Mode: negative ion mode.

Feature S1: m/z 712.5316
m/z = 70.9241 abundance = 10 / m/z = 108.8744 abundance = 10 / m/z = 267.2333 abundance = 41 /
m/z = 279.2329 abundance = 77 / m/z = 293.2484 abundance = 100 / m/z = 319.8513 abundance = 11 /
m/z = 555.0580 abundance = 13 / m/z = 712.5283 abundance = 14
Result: Ion formula probably C40H75NO7P-.
Annotated peaks: 267.2333 = C17H31O2-; 279.2329 = C18H31O2-; 293.2484 = C19H33O2-; 712.5283 = C40H75NO7P- (precursor)

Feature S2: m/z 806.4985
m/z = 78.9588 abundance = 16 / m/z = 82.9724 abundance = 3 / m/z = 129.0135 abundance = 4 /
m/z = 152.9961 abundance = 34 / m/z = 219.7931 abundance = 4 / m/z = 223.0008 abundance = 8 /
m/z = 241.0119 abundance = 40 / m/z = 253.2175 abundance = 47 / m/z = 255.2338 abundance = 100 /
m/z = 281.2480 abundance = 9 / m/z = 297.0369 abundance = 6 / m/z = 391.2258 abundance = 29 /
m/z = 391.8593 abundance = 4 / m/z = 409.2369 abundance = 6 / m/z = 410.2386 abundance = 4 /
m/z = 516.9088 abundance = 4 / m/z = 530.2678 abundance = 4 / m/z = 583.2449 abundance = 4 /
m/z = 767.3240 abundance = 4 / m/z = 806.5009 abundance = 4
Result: Ion formula probably C44H73NO10P-.
Annotated peaks: 78.9588 = O3P-; 152.9961 = C3H6O5P-; 223.0008 = C6H8O7P-; 241.0119 = C6H10O8P-; 253.2175 = C16H29O2-; 255.2338 = C16H31O2-; 281.2480 = C18H33O2-; 391.2258 = C19H36O6P-; 409.2369 = C19H38O7P-; 530.2678 = C29H41NO6P-; 806.5009 = C44H73NO10P- (precursor)

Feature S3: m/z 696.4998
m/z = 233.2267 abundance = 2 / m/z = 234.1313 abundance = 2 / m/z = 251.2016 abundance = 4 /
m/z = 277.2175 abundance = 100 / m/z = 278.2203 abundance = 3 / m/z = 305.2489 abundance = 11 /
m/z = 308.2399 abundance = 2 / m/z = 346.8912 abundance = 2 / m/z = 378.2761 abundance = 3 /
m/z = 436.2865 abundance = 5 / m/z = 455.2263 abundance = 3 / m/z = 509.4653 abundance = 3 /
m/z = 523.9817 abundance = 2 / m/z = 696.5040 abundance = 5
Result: Ion C39H71NO7P-, likely [M-H]- of C39H72NO7P; structure open. Likely class: Glycerophospholipids.
Annotated peaks: 277.2175 = C18H29O2-; 305.2489 = C20H33O2-; 696.5040 = C39H71NO7P- (precursor)

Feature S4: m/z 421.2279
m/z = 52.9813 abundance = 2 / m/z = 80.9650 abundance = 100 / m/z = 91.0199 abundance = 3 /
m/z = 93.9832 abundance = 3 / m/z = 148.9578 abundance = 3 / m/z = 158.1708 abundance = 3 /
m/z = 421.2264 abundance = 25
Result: Tentatively Docusate, CCCCC(CC)COC(=O)CC(C(=O)OCC(CC)CCCC)S(=O)(=O)O (C20H38O7S, [M-H]-). Likely class: Fatty Acyls.
Structure candidates for C20H38O7S [M-H]-, most likely first: Docusate, CCCCC(CC)COC(=O)CC(C(=O)OCC(CC)CCCC)S(=O)(=O)O 55%; 1,4-dioctoxy-1,4-dioxobutane-2-sulfonic acid, CCCCCCCCOC(=O)CC(C(=O)OCCCCCCCC)S(=O)(=O)O 11%; 1,4-di(octan-3-yloxy)-1,4-dioxobutane-2-sulfonic acid, CCCCCC(CC)OC(=O)CC(C(=O)OC(CC)CCCCC)S(=O)(=O)O 4%; none of these 30%
Annotated peaks: 80.9650 = HO3S-; 421.2264 = C20H37O7S- (precursor)

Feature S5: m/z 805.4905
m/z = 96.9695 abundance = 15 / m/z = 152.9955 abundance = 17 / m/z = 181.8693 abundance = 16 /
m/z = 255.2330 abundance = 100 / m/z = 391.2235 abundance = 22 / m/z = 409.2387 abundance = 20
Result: A weak lead: PI 32:2, C41H75O13P, [M-H]-.
Annotated peaks: 96.9695 = H2O4P-; 152.9955 = C3H6O5P-; 255.2330 = C16H31O2-; 409.2387 = C26H33O4-

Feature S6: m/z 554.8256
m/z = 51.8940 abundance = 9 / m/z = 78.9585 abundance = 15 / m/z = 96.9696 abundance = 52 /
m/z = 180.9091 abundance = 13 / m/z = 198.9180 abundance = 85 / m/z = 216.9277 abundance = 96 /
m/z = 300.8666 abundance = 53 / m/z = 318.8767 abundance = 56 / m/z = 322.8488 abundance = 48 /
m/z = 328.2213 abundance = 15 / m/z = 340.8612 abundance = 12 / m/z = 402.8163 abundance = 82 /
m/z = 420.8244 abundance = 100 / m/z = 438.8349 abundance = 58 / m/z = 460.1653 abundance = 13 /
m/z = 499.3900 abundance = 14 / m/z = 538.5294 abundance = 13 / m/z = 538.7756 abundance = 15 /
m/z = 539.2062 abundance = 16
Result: Reads as inorganic or metal-containing ion.

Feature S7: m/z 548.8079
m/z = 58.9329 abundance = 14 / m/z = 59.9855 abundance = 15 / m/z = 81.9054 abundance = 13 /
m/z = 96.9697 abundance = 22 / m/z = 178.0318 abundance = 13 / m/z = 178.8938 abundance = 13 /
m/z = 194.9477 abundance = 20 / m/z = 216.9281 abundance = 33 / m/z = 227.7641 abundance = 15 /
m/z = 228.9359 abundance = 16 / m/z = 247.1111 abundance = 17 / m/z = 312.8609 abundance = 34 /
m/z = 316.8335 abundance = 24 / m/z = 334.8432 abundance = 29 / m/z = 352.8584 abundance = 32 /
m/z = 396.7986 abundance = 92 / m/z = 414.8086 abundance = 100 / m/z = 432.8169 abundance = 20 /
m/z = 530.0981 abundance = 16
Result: Reads as inorganic or metal-containing ion.

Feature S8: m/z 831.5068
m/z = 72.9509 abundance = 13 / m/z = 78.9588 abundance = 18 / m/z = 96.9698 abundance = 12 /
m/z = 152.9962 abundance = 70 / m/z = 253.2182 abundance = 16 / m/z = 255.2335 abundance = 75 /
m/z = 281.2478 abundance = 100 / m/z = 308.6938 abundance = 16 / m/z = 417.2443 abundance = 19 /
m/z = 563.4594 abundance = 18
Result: Ion formula probably C43H76O13P-.
Annotated peaks: 78.9588 = O3P-; 96.9698 = H2O4P-; 152.9962 = C3H6O5P-; 253.2182 = C16H29O2-; 255.2335 = C16H31O2-; 281.2478 = C18H33O2-; 417.2443 = C28H33O3-; 563.4594 = C35H64O3P-

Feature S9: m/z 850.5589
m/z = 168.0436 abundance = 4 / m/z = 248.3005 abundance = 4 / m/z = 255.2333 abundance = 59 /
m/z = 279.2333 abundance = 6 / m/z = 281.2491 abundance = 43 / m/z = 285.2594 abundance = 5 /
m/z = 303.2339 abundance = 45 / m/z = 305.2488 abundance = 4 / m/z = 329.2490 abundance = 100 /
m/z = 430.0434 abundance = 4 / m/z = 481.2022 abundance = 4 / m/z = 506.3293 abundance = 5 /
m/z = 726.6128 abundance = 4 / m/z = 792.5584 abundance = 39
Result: Ion C47H81NO10P-, likely [M+HCOO]- of C46H80NO8P; structure open. Likely class: Glycerophospholipids.
Annotated peaks: 168.0436 = C4H11NO4P-; 255.2333 = C16H31O2-; 279.2333 = C18H31O2-; 281.2491 = C18H33O2-; 285.2594 = C21H33-; 303.2339 = C20H31O2-; 305.2488 = C20H33O2-; 329.2490 = C22H33O2-; 792.5584 = C45H79NO8P-

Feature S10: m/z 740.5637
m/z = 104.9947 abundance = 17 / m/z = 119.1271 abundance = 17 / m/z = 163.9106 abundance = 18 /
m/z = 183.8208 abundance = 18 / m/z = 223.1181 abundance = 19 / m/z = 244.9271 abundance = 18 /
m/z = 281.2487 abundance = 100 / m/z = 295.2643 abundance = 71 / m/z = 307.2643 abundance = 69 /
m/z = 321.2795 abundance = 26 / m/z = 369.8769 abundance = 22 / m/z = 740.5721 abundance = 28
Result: Ion formula probably C42H79NO7P-.
Annotated peaks: 281.2487 = C18H33O2-; 295.2643 = C19H35O2-; 307.2643 = C20H35O2-; 321.2795 = C21H37O2-

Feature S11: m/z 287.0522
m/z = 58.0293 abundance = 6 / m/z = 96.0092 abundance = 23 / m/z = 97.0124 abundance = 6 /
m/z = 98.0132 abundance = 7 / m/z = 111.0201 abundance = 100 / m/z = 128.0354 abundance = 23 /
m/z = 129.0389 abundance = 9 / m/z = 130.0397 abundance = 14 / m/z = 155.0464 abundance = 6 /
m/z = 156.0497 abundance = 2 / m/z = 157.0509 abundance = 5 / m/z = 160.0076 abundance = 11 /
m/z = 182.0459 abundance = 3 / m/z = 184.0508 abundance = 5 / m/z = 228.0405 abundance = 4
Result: Candidate ion formulas, none certain: C10H11N2O8- (score 0.08, explains 58%). Neutral losses: C6H8O6 to 111.0201.

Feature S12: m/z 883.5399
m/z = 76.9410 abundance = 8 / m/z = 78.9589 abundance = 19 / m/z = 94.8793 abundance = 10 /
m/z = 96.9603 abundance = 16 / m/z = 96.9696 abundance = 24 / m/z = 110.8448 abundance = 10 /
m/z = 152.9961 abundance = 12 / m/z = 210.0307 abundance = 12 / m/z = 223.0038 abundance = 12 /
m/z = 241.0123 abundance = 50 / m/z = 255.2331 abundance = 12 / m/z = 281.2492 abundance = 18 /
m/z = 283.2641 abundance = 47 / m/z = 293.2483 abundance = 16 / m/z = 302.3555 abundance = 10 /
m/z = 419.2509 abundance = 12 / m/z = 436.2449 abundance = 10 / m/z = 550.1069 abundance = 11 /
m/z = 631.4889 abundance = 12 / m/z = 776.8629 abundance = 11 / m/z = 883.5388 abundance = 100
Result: Ion C47H80O13P-, likely [M-H]- of C47H81O13P; structure open. Likely class: Glycerophospholipids.
Annotated peaks: 78.9589 = O3P-; 96.9696 = H2O4P-; 152.9961 = C3H6O5P-; 241.0123 = C6H10O8P-; 255.2331 = C16H31O2-; 281.2492 = C18H33O2-; 283.2641 = C18H35O2-; 293.2483 = C19H33O2-; 631.4889 = C39H68O4P-; 883.5388 = C47H80O13P- (precursor)

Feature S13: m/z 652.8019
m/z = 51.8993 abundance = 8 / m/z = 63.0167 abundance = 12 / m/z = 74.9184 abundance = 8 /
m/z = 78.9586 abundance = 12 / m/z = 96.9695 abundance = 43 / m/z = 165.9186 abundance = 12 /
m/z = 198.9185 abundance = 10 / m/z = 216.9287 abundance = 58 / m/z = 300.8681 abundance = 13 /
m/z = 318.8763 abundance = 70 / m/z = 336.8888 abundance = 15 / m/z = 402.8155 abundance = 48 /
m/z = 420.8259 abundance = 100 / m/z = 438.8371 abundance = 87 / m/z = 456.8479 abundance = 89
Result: Reads as inorganic or metal-containing ion.

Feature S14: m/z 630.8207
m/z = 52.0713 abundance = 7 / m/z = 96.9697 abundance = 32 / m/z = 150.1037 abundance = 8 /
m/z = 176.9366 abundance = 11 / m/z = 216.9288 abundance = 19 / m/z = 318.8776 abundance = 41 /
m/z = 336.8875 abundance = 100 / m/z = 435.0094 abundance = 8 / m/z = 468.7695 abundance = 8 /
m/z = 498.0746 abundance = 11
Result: Reads as inorganic or metal-containing ion.

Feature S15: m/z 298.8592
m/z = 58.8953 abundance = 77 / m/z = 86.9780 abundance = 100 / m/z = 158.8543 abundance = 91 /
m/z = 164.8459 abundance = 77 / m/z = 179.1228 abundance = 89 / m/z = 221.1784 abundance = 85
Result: Ion formula probably C6HCl2N2O2S3-.

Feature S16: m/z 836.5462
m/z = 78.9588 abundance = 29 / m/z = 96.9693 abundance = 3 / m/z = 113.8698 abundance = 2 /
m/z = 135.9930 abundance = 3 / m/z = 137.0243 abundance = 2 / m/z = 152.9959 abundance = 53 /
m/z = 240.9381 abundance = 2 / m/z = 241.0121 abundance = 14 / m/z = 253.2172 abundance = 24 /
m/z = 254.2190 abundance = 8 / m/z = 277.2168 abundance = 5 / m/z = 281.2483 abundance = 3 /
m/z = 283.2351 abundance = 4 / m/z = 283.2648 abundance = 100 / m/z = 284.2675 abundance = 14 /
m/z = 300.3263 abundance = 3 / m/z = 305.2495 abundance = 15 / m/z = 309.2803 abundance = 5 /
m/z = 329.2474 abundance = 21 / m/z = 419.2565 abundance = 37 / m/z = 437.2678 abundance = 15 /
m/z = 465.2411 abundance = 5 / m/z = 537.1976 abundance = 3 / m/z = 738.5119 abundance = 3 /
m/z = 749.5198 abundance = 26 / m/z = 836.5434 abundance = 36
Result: A weak lead: PS 40:5, C46H80NO10P, [M-H]-.
Annotated peaks: 78.9588 = O3P-; 152.9959 = C3H6O5P-; 241.0121 = C6H10O8P-; 253.2172 = C16H29O2-; 277.2168 = C18H29O2-; 283.2648 = C18H35O2-; 305.2495 = C20H33O2-; 309.2803 = C20H37O2-; 419.2565 = C21H40O6P-; 437.2678 = C21H42O7P-; 465.2411 = C25H38O6P-; 836.5434 = C46H79NO10P- (precursor)

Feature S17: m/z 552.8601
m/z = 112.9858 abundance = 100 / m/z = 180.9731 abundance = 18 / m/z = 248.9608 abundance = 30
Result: Reads as inorganic or metal-containing ion.

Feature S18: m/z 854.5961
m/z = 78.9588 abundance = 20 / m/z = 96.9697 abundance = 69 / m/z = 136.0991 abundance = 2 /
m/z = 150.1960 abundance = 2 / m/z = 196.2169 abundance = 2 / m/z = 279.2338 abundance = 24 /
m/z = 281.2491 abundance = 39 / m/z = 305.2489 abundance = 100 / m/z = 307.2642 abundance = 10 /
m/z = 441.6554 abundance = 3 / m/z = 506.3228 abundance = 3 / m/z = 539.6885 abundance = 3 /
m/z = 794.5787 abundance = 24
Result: Ion C47H85NO10P-, likely [M+HCOO]- of C46H84NO8P; structure open. Likely class: Glycerophospholipids.
Annotated peaks: 78.9588 = O3P-; 96.9697 = H2O4P-; 279.2338 = C18H31O2-; 281.2491 = C18H33O2-; 305.2489 = C20H33O2-; 307.2642 = C20H35O2-

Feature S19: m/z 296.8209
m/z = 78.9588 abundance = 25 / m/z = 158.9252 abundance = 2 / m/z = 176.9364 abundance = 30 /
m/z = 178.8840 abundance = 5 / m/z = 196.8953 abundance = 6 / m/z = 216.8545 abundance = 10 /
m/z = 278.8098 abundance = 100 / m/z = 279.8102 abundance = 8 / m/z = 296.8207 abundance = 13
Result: Reads as inorganic or metal-containing ion.

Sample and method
Organism: Homo sapiens
MS platform: Thermo Q Exactive Orbitrap
Sample: material: LNCaP AI cells; method: negative polarity, reversed-phase C18; strain: LNCaP AI; extract: butanol-methanol (1:1); chromatography: Reversed phase; Acquity CSH C18 (100 x 2.1mm, 1.7um)
Project: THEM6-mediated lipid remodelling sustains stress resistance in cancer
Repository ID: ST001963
